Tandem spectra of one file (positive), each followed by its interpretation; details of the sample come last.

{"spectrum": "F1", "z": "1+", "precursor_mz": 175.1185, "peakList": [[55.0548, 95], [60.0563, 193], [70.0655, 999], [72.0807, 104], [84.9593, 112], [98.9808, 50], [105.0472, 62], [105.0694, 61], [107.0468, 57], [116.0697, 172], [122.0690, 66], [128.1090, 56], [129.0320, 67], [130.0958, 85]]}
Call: Likely Arginine, NC(N)=NCCCC(N)C(=O)O (C6H14N4O2, [M+H]+). Likely class: Carboxylic acids and derivatives. Estimated probability 0.83.
Peak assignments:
55.0548: C4H7+
70.0655: C4H8N+
72.0807: C4H10N+
116.0697: C5H10NO2+ (loss of CH5N3)
Ranked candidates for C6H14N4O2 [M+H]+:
0.83 Arginine, NC(N)=NCCCC(N)C(=O)O
0.17 none of these

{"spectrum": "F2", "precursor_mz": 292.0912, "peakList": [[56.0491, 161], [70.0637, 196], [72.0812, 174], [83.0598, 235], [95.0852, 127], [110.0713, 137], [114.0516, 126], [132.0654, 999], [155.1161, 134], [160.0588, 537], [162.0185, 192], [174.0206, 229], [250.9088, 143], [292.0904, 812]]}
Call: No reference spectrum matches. No formula scored well. Small ions: 132.0654 C5H10NO3+, 110.0713 C5H8N3+, 95.0852 C7H11+, 83.0598 C4H7N2+, 72.0812 C4H10N+, 56.0491 C3H6N+.

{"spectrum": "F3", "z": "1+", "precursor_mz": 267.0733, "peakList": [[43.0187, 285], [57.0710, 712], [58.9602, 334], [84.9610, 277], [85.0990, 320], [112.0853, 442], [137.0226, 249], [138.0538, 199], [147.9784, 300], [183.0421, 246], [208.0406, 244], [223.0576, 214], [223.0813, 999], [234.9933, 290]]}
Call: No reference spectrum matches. No formula scored well.

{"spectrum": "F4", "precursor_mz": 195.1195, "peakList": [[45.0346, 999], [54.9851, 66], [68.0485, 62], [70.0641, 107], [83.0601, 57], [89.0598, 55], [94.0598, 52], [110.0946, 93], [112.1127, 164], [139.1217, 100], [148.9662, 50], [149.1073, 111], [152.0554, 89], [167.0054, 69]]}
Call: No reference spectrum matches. No formula scored well. Small ions: 83.0601 C4H7N2+.

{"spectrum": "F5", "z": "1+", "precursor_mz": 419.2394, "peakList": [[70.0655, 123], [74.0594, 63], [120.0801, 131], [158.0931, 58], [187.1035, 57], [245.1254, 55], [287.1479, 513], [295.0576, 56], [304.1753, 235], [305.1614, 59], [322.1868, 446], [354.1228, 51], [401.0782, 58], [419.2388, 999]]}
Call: Ion formula probably C20H31N6O4+. Estimated probability 0.57.
Peak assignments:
70.0655: C4H8N+
74.0594: C3H8NO+
120.0801: C8H10N+
304.1753: C15H22N5O2+
322.1868: C15H24N5O3+ (loss of C5H7NO)
419.2388: C20H31N6O4+ (precursor)
Ranked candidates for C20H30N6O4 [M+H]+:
0.20 prolylphenylalanylarginine, NC(N)=NCCCC(NC(=O)C(Cc1ccccc1)NC(=O)C1CCCN1)C(=O)O
0.10 Phe-Arg-Pro, NC(N)=NCCCC(NC(=O)C(N)Cc1ccccc1)C(=O)N1CCCC1C(=O)O
0.10 Arg-Phe-Pro, NC(N)=NCCCC(N)C(=O)NC(Cc1ccccc1)C(=O)N1CCCC1C(=O)O
0.04 Pro-Arg-Phe, NC(N)=NCCCC(NC(=O)C1CCCN1)C(=O)NC(Cc1ccccc1)C(=O)O
0.56 none of these

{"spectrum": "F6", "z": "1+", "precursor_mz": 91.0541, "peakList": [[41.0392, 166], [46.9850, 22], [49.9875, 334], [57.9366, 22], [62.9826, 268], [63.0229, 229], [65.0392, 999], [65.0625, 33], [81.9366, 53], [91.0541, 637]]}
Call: Ion formula probably C7H7+. This spectrum alone may not be enough to confirm it. Estimated probability 0.83.
Peak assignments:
41.0392: C3H5+ (loss of C4H2)
63.0229: C5H3+ (loss of C2H4)
65.0392: C5H5+ (loss of C2H2)
91.0541: C7H7+ (precursor)

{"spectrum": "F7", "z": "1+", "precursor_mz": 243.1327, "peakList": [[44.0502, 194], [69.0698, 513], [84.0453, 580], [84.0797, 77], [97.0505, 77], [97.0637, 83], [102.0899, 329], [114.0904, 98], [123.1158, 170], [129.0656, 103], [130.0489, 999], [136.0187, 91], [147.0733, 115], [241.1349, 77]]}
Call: Ion formula probably C11H19N2O4+. Likely class: Carboxylic acids and derivatives. Estimated probability 0.61.
Peak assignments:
44.0502: C2H6N+
69.0698: C5H9+
84.0797: C5H10N+
97.0637: C6H9O+
114.0904: C6H12NO+
123.1158: C9H15+
129.0656: C5H9N2O2+
130.0489: C5H8NO3+

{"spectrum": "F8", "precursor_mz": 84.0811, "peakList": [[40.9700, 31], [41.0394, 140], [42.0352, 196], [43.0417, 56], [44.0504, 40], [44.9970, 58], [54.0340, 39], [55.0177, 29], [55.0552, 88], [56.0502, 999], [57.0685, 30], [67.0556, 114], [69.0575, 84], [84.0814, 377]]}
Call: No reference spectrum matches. No formula scored well. Precursor loses NH3 to 67.0556, C2H4 to 56.0502, C3H6 to 42.0352.

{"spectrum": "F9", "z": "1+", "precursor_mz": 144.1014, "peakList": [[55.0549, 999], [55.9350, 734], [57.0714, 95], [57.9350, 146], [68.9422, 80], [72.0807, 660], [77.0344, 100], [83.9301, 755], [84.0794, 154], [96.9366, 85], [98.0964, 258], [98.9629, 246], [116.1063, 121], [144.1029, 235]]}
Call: Ion formula C7H14NO2+; adduct and structure open.

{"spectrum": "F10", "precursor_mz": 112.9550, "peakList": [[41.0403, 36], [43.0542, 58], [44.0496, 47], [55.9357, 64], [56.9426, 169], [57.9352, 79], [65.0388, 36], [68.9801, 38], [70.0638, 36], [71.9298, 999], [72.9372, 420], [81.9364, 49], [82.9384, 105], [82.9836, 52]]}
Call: Likely inorganic or metal-containing ion. Estimated probability 0.80.

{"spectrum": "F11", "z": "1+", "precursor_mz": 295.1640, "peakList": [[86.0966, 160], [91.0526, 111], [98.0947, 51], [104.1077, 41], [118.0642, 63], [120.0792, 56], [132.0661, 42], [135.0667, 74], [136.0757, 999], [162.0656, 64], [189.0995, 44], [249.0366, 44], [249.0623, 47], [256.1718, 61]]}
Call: [M+H]+ of C15H22N2O4; a weak lead is H-Tyr-Ile-OH, CCC(C)C(NC(=O)C(N)Cc1ccc(O)cc1)C(=O)O or something close to it. Likely class: Carboxylic acids and derivatives. Estimated probability 0.58.
Peak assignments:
86.0966: C5H12N+
104.1077: C5H14NO+
118.0642: C8H8N+
132.0661: C5H10NO3+
136.0757: C8H10NO+
Ranked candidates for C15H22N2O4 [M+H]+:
0.14 H-Tyr-Leu-OH, CC(C)CC(NC(=O)C(N)Cc1ccc(O)cc1)C(=O)O
0.05 H-Tyr-Ile-OH, CCC(C)C(NC(=O)C(N)Cc1ccc(O)cc1)C(=O)O
0.04 CCCCC(NC(=O)C(N)Cc1ccc(O)cc1)C(=O)O
0.77 none of these

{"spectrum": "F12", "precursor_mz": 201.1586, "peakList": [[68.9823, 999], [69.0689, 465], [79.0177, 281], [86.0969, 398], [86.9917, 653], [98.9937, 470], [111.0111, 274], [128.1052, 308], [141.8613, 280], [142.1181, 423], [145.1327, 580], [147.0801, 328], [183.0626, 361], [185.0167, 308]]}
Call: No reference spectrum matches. No formula scored well.

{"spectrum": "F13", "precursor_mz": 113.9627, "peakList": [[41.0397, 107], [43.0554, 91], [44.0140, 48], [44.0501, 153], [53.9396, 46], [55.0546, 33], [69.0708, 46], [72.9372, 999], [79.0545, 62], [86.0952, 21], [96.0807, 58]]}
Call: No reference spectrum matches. No formula scored well.

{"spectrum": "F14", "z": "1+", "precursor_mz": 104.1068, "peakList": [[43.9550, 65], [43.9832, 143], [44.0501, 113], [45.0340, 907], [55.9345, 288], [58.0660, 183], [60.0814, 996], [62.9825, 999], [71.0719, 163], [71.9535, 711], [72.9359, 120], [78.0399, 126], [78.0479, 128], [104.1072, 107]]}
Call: Ion formula C5H14NO+; adduct and structure open. Much of the strong signal is not assigned to this ion.

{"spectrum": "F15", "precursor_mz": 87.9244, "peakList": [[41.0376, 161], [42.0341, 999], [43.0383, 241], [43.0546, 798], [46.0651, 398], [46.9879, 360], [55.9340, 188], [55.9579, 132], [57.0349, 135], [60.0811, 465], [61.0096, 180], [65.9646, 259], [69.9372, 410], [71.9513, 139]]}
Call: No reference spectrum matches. No formula scored well.

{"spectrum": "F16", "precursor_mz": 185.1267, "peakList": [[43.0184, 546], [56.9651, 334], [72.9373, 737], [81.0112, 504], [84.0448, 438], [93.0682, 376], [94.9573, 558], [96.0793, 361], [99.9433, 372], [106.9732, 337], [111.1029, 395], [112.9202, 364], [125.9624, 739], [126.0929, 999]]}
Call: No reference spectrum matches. No formula scored well.

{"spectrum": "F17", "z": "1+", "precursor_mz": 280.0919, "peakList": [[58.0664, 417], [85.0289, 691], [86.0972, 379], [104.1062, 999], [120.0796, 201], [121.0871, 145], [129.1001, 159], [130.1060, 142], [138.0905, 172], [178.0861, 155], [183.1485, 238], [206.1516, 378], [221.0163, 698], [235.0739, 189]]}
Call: [M+Na]+ of C8H20NO6P; best candidate, uncertain: Glycero-3-phosphocholine, C[N+](C)(C)CCOP(=O)([O-])OCC(O)CO.

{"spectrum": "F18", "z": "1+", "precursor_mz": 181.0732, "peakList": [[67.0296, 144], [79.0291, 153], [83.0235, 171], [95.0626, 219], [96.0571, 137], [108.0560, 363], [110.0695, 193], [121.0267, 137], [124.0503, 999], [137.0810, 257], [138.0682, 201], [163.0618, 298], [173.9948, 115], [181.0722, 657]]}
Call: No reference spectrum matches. No formula scored well. Precursor loses H2O to 163.0618, HNCO to 138.0682. Small ions: 124.0503 C5H6N3O+, 83.0235 C3H3N2O+, 79.0291 C4H3N2+, 67.0296 C3H3N2+.

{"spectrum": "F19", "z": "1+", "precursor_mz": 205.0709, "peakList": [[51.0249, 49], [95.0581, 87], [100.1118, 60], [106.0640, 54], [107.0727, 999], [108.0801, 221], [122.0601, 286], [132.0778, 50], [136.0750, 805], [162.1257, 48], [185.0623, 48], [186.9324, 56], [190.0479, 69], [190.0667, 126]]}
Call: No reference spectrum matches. No formula scored well. Small ions: 122.0601 C7H8NO+.

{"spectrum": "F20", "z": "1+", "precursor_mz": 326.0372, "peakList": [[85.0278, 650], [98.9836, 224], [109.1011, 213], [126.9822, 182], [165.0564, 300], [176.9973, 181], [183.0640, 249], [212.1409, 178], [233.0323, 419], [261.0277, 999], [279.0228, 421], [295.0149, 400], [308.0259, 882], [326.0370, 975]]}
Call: Ion formula probably C11H12N5O3S2+.

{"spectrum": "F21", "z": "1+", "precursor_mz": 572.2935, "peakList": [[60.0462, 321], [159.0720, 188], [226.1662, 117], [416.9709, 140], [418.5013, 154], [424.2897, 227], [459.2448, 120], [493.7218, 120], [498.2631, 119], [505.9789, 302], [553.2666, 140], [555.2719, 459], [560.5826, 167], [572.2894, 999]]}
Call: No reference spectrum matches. No formula scored well.

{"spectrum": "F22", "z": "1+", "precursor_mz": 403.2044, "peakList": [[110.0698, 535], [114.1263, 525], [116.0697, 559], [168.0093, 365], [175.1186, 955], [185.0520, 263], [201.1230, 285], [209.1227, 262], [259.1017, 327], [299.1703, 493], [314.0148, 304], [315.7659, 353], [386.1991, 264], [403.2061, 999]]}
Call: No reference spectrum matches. No formula scored well. Small ions: 116.0697 C5H10NO2+.

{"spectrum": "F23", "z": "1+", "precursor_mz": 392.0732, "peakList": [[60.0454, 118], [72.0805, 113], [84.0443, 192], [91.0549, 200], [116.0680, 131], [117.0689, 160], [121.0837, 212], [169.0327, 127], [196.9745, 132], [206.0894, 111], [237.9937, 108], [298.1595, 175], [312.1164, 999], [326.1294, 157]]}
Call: Ion formula probably C17H18N3O4S2+. A better scan would help confirm this. Estimated probability 0.73.
Peak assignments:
72.0805: C4H10N+
84.0443: C4H6NO+
91.0549: C7H7+
117.0689: C9H9+
237.9937: C5H8N3O4S2+
312.1164: C17H18N3OS+ (loss of SO3)
Ranked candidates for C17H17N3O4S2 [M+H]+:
0.13 O=S(=O)(O)Oc1ccc2c(c1)Sc1ccccc1C(N1CCNCC1)=N2 (in silico)
0.87 none of these

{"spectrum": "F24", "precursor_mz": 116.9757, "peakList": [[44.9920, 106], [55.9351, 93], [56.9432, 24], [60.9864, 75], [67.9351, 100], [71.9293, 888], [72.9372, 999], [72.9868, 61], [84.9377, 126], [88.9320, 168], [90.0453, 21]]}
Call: Likely inorganic or metal-containing ion. Estimated probability 0.80.

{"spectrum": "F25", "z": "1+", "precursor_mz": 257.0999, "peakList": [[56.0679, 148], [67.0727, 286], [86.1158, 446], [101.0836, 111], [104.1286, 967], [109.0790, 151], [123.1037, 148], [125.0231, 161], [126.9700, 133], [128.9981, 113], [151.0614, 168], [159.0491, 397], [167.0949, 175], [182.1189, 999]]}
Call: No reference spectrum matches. No formula scored well. Small ions: 151.0614 C6H7N4O+, 125.0231 C6H5O3+.

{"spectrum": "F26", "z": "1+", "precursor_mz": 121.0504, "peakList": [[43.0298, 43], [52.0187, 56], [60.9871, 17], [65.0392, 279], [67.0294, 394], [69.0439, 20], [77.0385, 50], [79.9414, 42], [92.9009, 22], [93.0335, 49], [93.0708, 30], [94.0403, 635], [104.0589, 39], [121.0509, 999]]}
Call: Likely Purine, c1ncc2nc[nH]c2n1 (C5H4N4, [M+H]+). Estimated probability 0.82.
Peak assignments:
52.0187: C3H2N+ (loss of C2H3N3)
67.0294: C3H3N2+ (loss of C2H2N2)
94.0403: C4H4N3+ (loss of HCN)
121.0509: C5H5N4+ (precursor)
Ranked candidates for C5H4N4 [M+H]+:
0.82 Purine, c1ncc2nc[nH]c2n1
0.18 none of these

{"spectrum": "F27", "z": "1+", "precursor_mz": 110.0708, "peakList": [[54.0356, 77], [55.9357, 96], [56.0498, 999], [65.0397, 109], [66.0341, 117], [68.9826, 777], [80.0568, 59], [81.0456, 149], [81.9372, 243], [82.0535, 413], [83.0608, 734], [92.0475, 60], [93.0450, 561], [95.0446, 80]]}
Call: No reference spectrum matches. No formula scored well. Precursor loses NH3 to 93.0450, HCN to 83.0608. Small ions: 93.0450 C5H5N2+, 83.0608 C4H7N2+, 66.0341 C4H4N+, 56.0498 C3H6N+.

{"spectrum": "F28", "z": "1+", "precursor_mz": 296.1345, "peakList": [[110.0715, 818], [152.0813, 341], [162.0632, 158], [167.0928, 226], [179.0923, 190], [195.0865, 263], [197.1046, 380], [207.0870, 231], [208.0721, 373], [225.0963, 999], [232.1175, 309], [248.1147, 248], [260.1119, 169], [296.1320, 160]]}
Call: Ion formula probably C12H18N5O4+. Estimated probability 0.78.
Peak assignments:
110.0715: C5H8N3+
152.0813: C7H10N3O+
167.0928: C7H11N4O+
179.0923: C8H11N4O+
195.0865: C8H11N4O2+
197.1046: C10H15NO3+•
207.0870: C9H11N4O2+ (loss of C3H7NO2)
208.0721: C9H10N3O3+ (loss of C3H8N2O)
296.1320: C12H18N5O4+ (precursor)
Ranked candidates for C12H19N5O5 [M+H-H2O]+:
0.28 CC(NC(=O)C(Cc1cnc[nH]1)NC(=O)C(N)CO)C(=O)O
0.72 none of these

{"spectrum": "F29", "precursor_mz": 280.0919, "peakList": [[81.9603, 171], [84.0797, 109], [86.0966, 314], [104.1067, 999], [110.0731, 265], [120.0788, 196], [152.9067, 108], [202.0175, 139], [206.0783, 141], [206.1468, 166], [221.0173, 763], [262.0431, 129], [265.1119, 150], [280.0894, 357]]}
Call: [M+Na]+ of C8H20NO6P; best candidate, uncertain: Glycero-3-phosphocholine, C[N+](C)(C)CCOP(=O)([O-])OCC(O)CO. Likely class: Glycerophospholipids. Estimated probability 0.58.
Peak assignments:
84.0797: C5H10N+
86.0966: C5H12N+
104.1067: C5H14NO+
221.0173: C5H11NaO6P+ (loss of C3H9N)
280.0894: C8H20NNaO6P+ (precursor)
Ranked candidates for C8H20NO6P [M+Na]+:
0.58 Glycero-3-phosphocholine, C[N+](C)(C)CCOP(=O)([O-])OCC(O)CO
0.10 beta-glycerylphosphocholine, C[N+](C)(C)CCOP(=O)([O-])OC(CO)CO
0.32 none of these

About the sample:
Organism or sample type: Homo sapiens
MS platform: 6545 Q-TOF LC/MS
Project: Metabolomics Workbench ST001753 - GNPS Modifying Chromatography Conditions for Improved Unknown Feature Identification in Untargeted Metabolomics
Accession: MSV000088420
